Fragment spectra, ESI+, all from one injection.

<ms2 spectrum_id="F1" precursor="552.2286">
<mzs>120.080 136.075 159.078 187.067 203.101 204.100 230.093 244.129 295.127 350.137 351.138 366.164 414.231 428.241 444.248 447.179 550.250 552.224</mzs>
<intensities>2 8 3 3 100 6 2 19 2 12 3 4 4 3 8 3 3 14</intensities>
<annotation>"" "C8H10NO+" "" "" "C8H15N2O4+" "C12H14NO2+" "" "C10H18N3O4+" "" "" "" "" "" "" "" "" "" "C24H34N5O10+ precursor"</annotation>
</ms2>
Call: Ion C24H34N5O10+, likely [M+H]+ of C24H33N5O10; structure open. Class: Polypeptides. A better scan would help confirm this. RT 94 s.
Candidates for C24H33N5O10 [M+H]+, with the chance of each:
  CC(NC(=O)C(N)CC(=O)O)C(=O)NC(Cc1ccc(O)cc1)C(=O)N1CCCC1C(=O)NC(CO)C(=O)O: 0.49
  not listed: 0.51

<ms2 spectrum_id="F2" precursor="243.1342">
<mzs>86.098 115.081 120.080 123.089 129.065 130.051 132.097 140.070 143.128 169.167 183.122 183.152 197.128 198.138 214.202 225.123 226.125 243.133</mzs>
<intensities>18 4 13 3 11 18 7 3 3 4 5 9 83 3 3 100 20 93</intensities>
<annotation>"C5H12N+" "" "C8H10N+" "" "C5H9N2O2+" "C5H8NO3+" "" "" "" "" "" "" "C10H17N2O2+" "" "" "C11H17N2O3+" "" "C11H19N2O4+ precursor"</annotation>
</ms2>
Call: Ion C11H19N2O4+, likely [M+H]+ of C11H18N2O4; structure open. RT 129 s.
Candidates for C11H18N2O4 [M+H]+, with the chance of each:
  Pyroglutamylleucine, CC(C)CC(NC(=O)C1CCC(=O)N1)C(=O)O: 0.14
  PyroglutamylIsoleucine, CCC(C)C(NC(=O)C1CCC(=O)N1)C(=O)O: 0.12
  not listed: 0.74

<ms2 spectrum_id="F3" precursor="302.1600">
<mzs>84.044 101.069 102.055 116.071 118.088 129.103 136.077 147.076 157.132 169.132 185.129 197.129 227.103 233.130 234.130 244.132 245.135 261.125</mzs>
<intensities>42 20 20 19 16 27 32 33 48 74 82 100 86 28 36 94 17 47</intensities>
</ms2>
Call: Fragments with one fitting formula: 116.071 C5H10NO2+, 102.055 C4H8NO2+, 101.069 C4H9N2O+. Tentative formulas, best first: C15H20N5O2+ (score 0.21, explains 85%). RT 132 s.

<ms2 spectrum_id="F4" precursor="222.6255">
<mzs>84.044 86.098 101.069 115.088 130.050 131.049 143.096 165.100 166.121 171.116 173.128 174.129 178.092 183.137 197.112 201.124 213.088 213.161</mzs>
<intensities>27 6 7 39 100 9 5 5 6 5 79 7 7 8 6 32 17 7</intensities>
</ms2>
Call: Unassigned. RT 95 s.

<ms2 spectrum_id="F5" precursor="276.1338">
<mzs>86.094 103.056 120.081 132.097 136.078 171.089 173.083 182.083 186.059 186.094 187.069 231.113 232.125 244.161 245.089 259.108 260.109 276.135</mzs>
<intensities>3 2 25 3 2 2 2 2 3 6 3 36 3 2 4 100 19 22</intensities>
<annotation>"" "" "C8H10N+" "" "" "" "" "" "" "" "" "C13H15N2O2+" "" "" "C13H13N2O3+" "C14H15N2O3+" "" "C14H18N3O3+ precursor"</annotation>
</ms2>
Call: [M+H]+ of C14H17N3O3; a weak lead is Cyclo(S-Phe-S-Gln), NC(=O)CCC1NC(=O)C(Cc2ccccc2)NC1=O or something close to it. Class: Carboxylic acids and derivatives. RT 98 s.
Candidates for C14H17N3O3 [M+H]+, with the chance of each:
  Cyclo(S-Phe-S-Gln), NC(=O)CCC1NC(=O)C(Cc2ccccc2)NC1=O: 0.62
  not listed: 0.38

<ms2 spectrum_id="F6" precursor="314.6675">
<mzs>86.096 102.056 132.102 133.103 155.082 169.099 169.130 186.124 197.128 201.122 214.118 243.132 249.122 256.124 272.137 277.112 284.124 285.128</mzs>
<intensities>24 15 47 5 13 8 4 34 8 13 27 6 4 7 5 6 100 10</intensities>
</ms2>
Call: Fragments with one fitting formula: 102.056 C4H8NO2+, 86.096 C5H12N+. Possible markers: 86.096 (leucine or isoleucine immonium). RT 146 s.

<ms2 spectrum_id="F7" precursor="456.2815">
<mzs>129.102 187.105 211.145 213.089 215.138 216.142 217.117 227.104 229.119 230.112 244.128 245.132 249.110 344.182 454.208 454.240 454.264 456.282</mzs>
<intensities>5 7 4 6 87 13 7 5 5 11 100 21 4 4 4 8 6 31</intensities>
<annotation>"C6H13N2O+" "" "C11H19N2O2+" "" "C10H19N2O3+" "" "C9H17N2O4+" "" "C10H17N2O4+" "C9H16N3O4+" "" "" "" "" "" "" "" "C21H38N5O6+ precursor"</annotation>
</ms2>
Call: Best ion formula, uncertain: C21H38N5O6+. A better scan would help confirm this. RT 105 s.

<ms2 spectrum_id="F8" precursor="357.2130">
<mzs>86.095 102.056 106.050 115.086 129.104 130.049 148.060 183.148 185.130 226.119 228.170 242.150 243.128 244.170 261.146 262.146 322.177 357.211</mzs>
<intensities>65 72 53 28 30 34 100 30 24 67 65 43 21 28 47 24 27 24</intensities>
<annotation>"C5H12N+" "C4H8NO2+" "C3H8NO3+" "C5H11N2O+" "" "C5H8NO3+" "C5H10NO4+" "C10H19N2O+" "C14H17+" "C10H16N3O3+" "C11H22N3O2+" "C11H20N3O3+" "" "" "C11H21N2O5+" "C15H20NO3+" "C16H24N3O4+" "C16H29N4O5+ precursor"</annotation>
</ms2>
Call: Ion C16H29N4O5+, likely [M+H]+ of C16H28N4O5; structure open. A better scan would help confirm this. RT 133 s.
Candidates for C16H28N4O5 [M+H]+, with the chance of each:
  Pro-Gln-Ile, CCC(C)C(NC(=O)C(CCC(N)=O)NC(=O)C1CCCN1)C(=O)O: 0.14
  not listed: 0.86

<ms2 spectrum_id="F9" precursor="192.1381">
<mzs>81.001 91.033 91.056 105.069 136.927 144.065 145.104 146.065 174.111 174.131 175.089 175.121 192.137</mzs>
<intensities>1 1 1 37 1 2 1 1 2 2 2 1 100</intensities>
<annotation>"" "" "" "C8H9+" "" "" "" "" "" "" "" "" "C12H18NO+ precursor"</annotation>
</ms2>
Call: Best ion formula, uncertain: C12H18NO+. RT 103 s.

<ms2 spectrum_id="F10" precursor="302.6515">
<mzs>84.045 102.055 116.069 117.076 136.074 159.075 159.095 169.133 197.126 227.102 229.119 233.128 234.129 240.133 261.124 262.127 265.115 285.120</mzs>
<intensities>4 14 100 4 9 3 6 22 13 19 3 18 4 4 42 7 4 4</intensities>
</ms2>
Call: Fragments with one fitting formula: 102.055 C4H8NO2+. RT 144 s.

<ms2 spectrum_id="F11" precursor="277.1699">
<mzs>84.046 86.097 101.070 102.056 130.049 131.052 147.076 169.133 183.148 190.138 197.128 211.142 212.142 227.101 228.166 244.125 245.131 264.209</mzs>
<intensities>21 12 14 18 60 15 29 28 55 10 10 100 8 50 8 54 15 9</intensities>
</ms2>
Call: Fragments with one fitting formula: 102.056 C4H8NO2+, 101.070 C4H9N2O+, 86.097 C5H12N+, 84.046 C4H6NO+. Possible markers: 84.046 (glutamate or glutamine fragment). RT 144 s.

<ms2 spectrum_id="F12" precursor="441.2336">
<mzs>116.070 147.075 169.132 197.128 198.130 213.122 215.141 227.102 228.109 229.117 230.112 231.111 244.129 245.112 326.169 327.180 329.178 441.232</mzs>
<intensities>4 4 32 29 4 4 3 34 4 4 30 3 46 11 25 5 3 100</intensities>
<annotation>"C5H10NO2+" "C5H11N2O3+" "C9H17N2O+" "C10H17N2O2+" "" "C10H17N2O3+" "" "C10H15N2O4+" "C7H18NO7+" "C10H17N2O4+" "C9H16N3O4+" "C13H15N2O2+" "C10H18N3O4+" "" "C15H24N3O5+" "" "C14H25N4O5+" "C20H33N4O7+ precursor"</annotation>
</ms2>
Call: Ion C20H33N4O7+, likely [M+H]+ of C20H32N4O7; structure open. RT 102 s.
Candidates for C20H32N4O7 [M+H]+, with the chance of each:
  CC(C)C(NC(=O)C1CCCN1)C(=O)NC(CCC(=O)O)C(=O)N1CCCC1C(=O)O (in silico): 0.11
  not listed: 0.89

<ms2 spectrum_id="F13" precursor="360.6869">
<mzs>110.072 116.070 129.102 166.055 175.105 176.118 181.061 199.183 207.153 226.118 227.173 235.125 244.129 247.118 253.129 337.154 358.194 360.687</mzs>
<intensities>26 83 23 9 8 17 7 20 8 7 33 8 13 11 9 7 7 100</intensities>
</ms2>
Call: Fragments with one fitting formula: 116.070 C5H10NO2+. RT 109 s.

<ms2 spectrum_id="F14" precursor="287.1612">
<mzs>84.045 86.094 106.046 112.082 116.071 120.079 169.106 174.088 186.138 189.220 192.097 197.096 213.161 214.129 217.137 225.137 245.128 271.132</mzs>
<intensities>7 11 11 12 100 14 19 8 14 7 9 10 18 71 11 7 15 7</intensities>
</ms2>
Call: Precursor loses C2H2O3 to 213.161. Fragments with one fitting formula: 116.071 C5H10NO2+, 84.045 C4H6NO+. RT 139 s.

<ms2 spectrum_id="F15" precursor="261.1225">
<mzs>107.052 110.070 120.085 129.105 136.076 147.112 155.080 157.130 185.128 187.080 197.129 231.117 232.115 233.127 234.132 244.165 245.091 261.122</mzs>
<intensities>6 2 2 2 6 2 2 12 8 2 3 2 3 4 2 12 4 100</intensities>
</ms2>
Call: Ion formula C14H17N2O3+; adduct and structure open. A better scan would help confirm this. RT 109 s.

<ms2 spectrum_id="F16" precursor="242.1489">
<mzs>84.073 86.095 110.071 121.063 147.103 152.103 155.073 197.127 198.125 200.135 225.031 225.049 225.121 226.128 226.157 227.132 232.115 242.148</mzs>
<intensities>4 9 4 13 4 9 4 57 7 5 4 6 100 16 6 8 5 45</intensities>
<annotation>"" "C5H12N+" "" "" "" "C4H14N3O3+" "" "C10H17N2O2+" "" "" "" "" "C11H17N2O3+" "" "" "" "" "C11H20N3O3+ precursor"</annotation>
</ms2>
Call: [M+H]+ of C11H19N3O3; a weak lead is CC(C)CC1NC(=O)C(CCC(N)=O)NC1=O or something close to it. Class: Carboxylic acids and derivatives. RT 92 s.
Candidates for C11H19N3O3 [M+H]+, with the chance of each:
  CC(C)CC1NC(=O)C(CCC(N)=O)NC1=O: 0.68
  not listed: 0.32

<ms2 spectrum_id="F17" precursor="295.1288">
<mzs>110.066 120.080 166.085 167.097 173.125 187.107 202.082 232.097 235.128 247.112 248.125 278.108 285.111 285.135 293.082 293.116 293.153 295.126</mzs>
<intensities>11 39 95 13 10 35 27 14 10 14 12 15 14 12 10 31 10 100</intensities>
<annotation>"" "C8H10N+" "C9H12NO2+" "" "" "C8H15N2O3+" "" "C13H14NO3+" "" "" "" "" "" "" "" "" "" "C14H19N2O5+ precursor"</annotation>
</ms2>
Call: [M+H]+ of C14H18N2O5; best candidate, uncertain: Glutamylphenylalanine, NC(CCC(=O)NC(Cc1ccccc1)C(=O)O)C(=O)O. Class: Carboxylic acids and derivatives. RT 91 s.
Candidates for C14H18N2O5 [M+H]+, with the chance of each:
  Glutamylphenylalanine, NC(CCC(=O)NC(Cc1ccccc1)C(=O)O)C(=O)O: 0.56
  4-amino-4-[(1-carboxy-2-phenylethyl)carbamoyl]butanoic acid, NC(CCC(=O)O)C(=O)NC(Cc1ccccc1)C(=O)O: 0.08
  Gaburedin A, O=C(O)CCCNC(=O)NC(Cc1ccccc1)C(=O)O: 0.08
  not listed: 0.28

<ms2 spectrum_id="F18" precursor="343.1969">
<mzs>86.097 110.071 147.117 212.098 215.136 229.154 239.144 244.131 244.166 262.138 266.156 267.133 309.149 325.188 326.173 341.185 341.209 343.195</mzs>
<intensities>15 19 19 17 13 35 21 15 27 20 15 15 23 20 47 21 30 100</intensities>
<annotation>"C5H12N+" "C5H8N3+" "C11H15+" "" "" "C11H21N2O3+" "" "C10H18N3O4+" "C11H22N3O3+" "C10H20N3O5+" "" "C13H19N2O4+" "" "C15H25N4O4+" "C15H24N3O5+" "" "" "C15H27N4O5+ precursor"</annotation>
</ms2>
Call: Best ion formula, uncertain: C15H27N4O5+. A better scan would help confirm this. RT 87 s.

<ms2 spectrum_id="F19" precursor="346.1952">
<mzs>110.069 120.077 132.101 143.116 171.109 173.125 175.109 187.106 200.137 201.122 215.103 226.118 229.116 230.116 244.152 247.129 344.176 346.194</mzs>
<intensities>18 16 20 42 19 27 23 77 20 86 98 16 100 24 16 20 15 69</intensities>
<annotation>"C5H8N3+" "C3H10N3O2+" "C6H14NO2+" "C7H15N2O+" "" "" "" "C8H15N2O3+" "C9H18N3O2+" "C9H17N2O3+" "C9H15N2O4+" "C10H16N3O3+" "C10H17N2O4+" "" "C12H22NO4+" "C10H19N2O5+" "" "C15H28N3O6+ precursor"</annotation>
</ms2>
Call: Best ion formula, uncertain: C15H28N3O6+. RT 136 s.
Candidates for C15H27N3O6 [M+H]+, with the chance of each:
  Val-Asp-Leu, CC(C)CC(NC(=O)C(CC(=O)O)NC(=O)C(N)C(C)C)C(=O)O: 0.14
  Leu-Asp-Val, CC(C)CC(N)C(=O)NC(CC(=O)O)C(=O)NC(C(=O)O)C(C)C: 0.08
  Val-Asp-Ile, CCC(C)C(NC(=O)C(CC(=O)O)NC(=O)C(N)C(C)C)C(=O)O: 0.07
  not listed: 0.71

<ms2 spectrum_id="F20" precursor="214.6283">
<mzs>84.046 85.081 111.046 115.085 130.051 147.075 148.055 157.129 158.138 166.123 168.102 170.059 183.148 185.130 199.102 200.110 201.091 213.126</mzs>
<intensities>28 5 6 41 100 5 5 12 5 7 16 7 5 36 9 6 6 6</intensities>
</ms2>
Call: No confident match or formula. RT 100 s.

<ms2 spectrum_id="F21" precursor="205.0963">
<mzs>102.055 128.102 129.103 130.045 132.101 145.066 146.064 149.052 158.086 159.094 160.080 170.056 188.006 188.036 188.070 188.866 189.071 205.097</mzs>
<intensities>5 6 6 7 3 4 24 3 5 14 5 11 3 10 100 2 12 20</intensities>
<annotation>"C4H8NO2+" "" "" "" "" "" "" "" "" "" "" "" "" "" "C11H10NO2+" "" "" "C11H13N2O2+ precursor"</annotation>
</ms2>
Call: Likely Tryptophan, NC(Cc1c[nH]c2ccccc12)C(=O)O (C11H12N2O2, [M+H]+). Class: Indoles and derivatives. A better scan would help confirm this. RT 87 s.
Candidates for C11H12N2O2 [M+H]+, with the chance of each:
  Tryptophan, NC(Cc1c[nH]c2ccccc12)C(=O)O: 0.72
  not listed: 0.28

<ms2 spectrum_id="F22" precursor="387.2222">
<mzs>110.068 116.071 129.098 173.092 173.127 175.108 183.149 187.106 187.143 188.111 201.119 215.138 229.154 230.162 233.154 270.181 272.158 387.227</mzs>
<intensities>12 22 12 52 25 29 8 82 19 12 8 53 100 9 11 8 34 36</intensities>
<annotation>"" "C5H10NO2+" "" "C7H13N2O3+" "C8H17N2O2+" "C7H15N2O3+" "C10H19N2O+" "C8H15N2O3+" "C9H19N2O2+" "" "" "C10H19N2O3+" "C11H21N2O3+" "" "C15H21O2+" "C13H24N3O3+" "C12H22N3O4+" "C17H31N4O6+ precursor"</annotation>
</ms2>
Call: Ion C17H31N4O6+, likely [M+H]+ of C17H30N4O6; structure open. RT 112 s.

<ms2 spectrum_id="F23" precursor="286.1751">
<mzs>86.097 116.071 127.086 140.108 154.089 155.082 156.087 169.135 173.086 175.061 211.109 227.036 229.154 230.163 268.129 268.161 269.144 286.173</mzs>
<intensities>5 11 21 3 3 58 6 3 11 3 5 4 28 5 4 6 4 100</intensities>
<annotation>"C5H12N+" "C5H10NO2+" "C6H11N2O+" "C8H14NO+" "" "C7H11N2O2+" "" "C9H17N2O+" "" "" "C10H15N2O3+" "" "C11H21N2O3+" "" "" "" "" "C13H24N3O4+ precursor"</annotation>
</ms2>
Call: Best ion formula, uncertain: C13H24N3O4+. Class: Carboxylic acids and derivatives. RT 88 s.
Candidates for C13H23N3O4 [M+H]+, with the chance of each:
  Gly-Pro-Leu, CC(C)CC(NC(=O)C1CCCN1C(=O)CN)C(=O)O: 0.15
  Gly-Pro-Ile, CCC(C)C(NC(=O)C1CCCN1C(=O)CN)C(=O)O: 0.06
  CC(C)CC1NC(=O)C(CCN)NC(=O)C(C)OC1=O (in silico): 0.04
  CC(C)C1C(=O)N(C)CC(=O)N(C)C(CO)C(=O)N1C (in silico): 0.03
  not listed: 0.72

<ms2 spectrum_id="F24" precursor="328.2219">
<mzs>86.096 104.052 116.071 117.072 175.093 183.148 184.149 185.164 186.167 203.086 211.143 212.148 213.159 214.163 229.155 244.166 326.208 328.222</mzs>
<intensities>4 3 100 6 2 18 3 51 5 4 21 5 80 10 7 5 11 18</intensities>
<annotation>"C5H12N+" "" "C5H10NO2+" "" "" "C10H19N2O+" "" "C10H21N2O+" "" "" "C11H19N2O2+" "" "C11H21N2O2+" "" "C11H21N2O3+" "" "" "C16H30N3O4+ precursor"</annotation>
</ms2>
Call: [M+H]+ of C16H29N3O4; a weak lead is Ile-Val-Pro, CCC(C)C(N)C(=O)NC(C(=O)N1CCCC1C(=O)O)C(C)C or something close to it. Class: Carboxylic acids and derivatives. RT 127 s.
Candidates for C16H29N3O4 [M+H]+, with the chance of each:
  Val-Leu-Pro, CC(C)CC(NC(=O)C(N)C(C)C)C(=O)N1CCCC1C(=O)O: 0.29
  Val-Ile-Pro, CCC(C)C(NC(=O)C(N)C(C)C)C(=O)N1CCCC1C(=O)O: 0.14
  Ile-Val-Pro, CCC(C)C(N)C(=O)NC(C(=O)N1CCCC1C(=O)O)C(C)C: 0.06
  Leu-Val-Pro, CC(C)CC(N)C(=O)NC(C(=O)N1CCCC1C(=O)O)C(C)C: 0.05
  not listed: 0.46

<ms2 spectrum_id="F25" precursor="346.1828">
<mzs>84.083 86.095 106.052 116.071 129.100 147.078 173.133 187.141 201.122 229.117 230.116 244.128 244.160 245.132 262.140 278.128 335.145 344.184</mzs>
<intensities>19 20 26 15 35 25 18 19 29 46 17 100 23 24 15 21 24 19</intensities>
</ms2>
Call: Fragments with one fitting formula: 116.071 C5H10NO2+, 86.095 C5H12N+. Possible markers: 86.095 (leucine or isoleucine immonium). RT 104 s.

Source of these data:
Organism: Staphylococcus epidermidis
Mass spectrometer: maXis
Preparation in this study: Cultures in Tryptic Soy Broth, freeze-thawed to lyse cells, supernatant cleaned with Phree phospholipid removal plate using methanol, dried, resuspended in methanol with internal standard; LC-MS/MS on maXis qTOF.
Material: bacterial culture supernatant extract
Setting: healthy human skin isolate
Extract: methanol
Medium: Tryptic Soy Broth
Project: Staphylococcus healthy skin isolates
MassIVE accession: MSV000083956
